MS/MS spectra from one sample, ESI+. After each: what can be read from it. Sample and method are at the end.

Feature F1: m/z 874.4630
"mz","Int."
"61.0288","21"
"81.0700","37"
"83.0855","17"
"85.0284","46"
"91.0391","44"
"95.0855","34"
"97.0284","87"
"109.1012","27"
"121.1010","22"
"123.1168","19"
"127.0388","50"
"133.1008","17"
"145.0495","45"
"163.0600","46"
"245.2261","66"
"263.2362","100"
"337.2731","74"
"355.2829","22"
By mass alone: 133.1008 C10H13+, 123.1168 C9H15+, 121.1010 C9H13+, 109.1012 C8H13+, 95.0855 C7H11+, 91.0391 C3H7O3+, 85.0284 C4H5O2+, 83.0855 C6H11+, 81.0700 C6H9+, 61.0288 C2H5O2+. Retention time: 3.8 min.

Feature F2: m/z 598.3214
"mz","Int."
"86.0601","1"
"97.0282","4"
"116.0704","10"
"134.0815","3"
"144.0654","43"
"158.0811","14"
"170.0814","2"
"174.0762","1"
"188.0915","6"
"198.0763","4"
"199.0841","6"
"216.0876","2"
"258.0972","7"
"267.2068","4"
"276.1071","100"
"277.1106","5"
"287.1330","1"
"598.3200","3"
Formula candidates: C30H48NO11+ 0.32. By mass alone: 144.0654 C6H10NO3+, 116.0704 C5H10NO2+. Retention time: 3.7 min.

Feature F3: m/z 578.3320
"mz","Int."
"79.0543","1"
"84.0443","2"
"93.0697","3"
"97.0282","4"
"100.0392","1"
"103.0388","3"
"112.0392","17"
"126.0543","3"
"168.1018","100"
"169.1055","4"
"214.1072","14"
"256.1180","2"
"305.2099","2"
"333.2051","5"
Ion C31H48NO9+, likely [M+H]+ of C31H47NO9; structure open. Retention time: 3.8 min.
Assigned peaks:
  97.0282: C5H5O2+
  112.0392: C5H6NO2+
  168.1018: C9H14NO2+
  214.1072: C10H16NO4+
  333.2051: C20H29O4+

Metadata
Source given for the study: environmental samples
Mass spectrometer: Q Exactive
Study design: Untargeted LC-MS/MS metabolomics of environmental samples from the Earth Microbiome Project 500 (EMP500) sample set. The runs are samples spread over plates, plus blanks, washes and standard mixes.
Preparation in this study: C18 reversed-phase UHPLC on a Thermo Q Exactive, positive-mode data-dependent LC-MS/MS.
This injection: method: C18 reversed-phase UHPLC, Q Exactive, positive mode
Dataset: EMP 500 Metabolomics
